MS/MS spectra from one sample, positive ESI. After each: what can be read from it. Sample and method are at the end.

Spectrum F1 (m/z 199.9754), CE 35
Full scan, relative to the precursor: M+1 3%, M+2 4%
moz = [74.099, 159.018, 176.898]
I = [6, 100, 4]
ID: Likely inorganic or metal-containing ion. This scan alone may not settle the call. It comes off at 822 s.

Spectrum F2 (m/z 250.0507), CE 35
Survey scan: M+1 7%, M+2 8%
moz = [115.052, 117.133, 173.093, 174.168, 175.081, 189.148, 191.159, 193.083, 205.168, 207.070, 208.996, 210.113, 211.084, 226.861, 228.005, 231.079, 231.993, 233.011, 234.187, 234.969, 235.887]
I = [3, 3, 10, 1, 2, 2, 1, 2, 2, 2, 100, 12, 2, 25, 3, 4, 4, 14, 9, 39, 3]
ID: Likely inorganic or metal-containing ion. This scan alone may not settle the call. It comes off at 824 s.

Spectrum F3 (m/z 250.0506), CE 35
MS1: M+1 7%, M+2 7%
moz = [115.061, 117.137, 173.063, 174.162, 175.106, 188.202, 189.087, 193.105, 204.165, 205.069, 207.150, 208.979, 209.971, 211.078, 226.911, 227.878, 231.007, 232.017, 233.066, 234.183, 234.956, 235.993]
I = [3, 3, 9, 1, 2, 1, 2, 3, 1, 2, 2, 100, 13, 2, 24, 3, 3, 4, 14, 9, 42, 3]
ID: Likely inorganic or metal-containing ion. This scan alone may not settle the call. It comes off at 826 s.

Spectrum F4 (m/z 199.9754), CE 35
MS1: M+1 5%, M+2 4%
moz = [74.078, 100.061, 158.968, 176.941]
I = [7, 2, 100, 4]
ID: Likely inorganic or metal-containing ion. It comes off at 827 s.

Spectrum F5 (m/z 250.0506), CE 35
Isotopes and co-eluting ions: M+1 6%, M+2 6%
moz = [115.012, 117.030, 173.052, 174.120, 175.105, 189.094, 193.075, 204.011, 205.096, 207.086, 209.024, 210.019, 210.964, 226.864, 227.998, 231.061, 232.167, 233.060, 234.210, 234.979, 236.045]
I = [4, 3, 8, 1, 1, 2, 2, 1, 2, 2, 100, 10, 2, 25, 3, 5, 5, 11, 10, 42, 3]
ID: Likely inorganic or metal-containing ion. This scan alone may not settle the call. It comes off at 829 s.

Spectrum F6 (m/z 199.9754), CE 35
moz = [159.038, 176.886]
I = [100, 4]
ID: Likely inorganic or metal-containing ion. This scan alone may not settle the call. The spectrum may be mixed. It comes off at 829 s.

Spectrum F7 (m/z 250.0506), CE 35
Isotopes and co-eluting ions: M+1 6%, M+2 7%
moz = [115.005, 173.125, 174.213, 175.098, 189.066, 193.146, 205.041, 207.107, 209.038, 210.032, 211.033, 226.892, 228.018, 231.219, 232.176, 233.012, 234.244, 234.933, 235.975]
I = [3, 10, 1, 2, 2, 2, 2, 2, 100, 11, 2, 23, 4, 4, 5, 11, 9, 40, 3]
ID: Likely inorganic or metal-containing ion. This scan alone may not settle the call. It comes off at 831 s.

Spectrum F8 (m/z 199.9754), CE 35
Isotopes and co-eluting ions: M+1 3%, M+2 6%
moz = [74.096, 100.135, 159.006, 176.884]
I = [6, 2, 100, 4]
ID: Likely inorganic or metal-containing ion. This scan alone may not settle the call. It comes off at 832 s.

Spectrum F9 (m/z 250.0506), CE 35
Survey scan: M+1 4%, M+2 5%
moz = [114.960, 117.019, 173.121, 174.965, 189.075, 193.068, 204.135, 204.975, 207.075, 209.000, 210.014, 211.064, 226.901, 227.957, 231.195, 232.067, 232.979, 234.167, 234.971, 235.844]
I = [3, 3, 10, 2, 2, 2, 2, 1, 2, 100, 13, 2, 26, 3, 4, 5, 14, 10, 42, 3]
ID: Likely inorganic or metal-containing ion. This scan alone may not settle the call. It comes off at 834 s.

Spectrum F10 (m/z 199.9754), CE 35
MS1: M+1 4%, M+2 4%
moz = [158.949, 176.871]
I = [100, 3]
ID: Likely inorganic or metal-containing ion. This scan alone may not settle the call. It comes off at 834 s.

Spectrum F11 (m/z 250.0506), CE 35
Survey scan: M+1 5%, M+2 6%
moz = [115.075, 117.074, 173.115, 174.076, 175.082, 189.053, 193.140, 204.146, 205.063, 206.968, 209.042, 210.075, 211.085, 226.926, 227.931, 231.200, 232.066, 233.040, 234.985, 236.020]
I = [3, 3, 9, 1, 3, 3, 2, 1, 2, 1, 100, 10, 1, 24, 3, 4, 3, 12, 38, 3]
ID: Likely inorganic or metal-containing ion. This scan alone may not settle the call. It comes off at 837 s.

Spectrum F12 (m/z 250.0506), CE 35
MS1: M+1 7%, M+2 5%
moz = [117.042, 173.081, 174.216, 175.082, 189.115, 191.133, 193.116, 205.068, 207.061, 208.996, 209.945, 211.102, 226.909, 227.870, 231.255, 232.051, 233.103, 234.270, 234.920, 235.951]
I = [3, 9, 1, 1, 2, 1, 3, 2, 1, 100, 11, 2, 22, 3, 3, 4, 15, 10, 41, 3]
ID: Likely inorganic or metal-containing ion. This scan alone may not settle the call. It comes off at 839 s.

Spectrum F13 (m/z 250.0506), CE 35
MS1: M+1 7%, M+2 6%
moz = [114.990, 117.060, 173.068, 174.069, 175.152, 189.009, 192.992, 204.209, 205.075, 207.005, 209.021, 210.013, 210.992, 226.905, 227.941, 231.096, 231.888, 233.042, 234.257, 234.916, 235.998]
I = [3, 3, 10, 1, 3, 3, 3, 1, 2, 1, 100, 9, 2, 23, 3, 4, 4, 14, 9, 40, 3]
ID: Likely inorganic or metal-containing ion. This scan alone may not settle the call. It comes off at 842 s.

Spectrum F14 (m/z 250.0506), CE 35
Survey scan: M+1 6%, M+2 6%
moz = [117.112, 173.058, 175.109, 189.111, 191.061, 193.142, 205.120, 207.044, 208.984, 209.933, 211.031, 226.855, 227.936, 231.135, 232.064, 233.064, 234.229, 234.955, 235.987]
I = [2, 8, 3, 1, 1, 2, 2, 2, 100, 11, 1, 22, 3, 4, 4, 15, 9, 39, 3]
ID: Likely inorganic or metal-containing ion. This scan alone may not settle the call. It comes off at 844 s.

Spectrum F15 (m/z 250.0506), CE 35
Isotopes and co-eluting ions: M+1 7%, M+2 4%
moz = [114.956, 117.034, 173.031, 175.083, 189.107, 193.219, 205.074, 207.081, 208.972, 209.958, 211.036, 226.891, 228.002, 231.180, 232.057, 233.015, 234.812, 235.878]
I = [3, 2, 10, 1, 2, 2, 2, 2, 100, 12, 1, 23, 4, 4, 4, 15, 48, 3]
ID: Likely inorganic or metal-containing ion. This scan alone may not settle the call. It comes off at 847 s.

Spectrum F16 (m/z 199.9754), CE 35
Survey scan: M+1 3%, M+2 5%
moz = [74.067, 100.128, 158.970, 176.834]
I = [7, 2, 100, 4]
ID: Likely inorganic or metal-containing ion. It comes off at 848 s.

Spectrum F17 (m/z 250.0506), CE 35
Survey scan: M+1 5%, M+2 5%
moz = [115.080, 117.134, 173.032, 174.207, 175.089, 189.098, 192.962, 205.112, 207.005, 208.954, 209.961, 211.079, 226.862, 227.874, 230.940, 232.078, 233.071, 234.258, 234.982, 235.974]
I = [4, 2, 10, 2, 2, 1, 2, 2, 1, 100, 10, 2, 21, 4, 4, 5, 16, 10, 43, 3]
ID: Likely inorganic or metal-containing ion. This scan alone may not settle the call. It comes off at 850 s.

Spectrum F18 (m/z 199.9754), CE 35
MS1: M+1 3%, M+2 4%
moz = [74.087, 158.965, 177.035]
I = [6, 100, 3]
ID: Likely inorganic or metal-containing ion. This scan alone may not settle the call. It comes off at 850 s.

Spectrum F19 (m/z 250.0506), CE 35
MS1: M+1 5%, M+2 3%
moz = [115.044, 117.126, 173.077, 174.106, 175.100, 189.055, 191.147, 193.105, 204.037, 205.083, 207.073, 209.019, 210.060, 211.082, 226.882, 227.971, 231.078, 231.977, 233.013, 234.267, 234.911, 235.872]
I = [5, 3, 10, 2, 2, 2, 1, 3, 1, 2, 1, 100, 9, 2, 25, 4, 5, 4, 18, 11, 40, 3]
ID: Likely inorganic or metal-containing ion. This scan alone may not settle the call. It comes off at 852 s.

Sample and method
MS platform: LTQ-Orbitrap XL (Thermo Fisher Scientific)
Run details: a blank or control run
Dataset: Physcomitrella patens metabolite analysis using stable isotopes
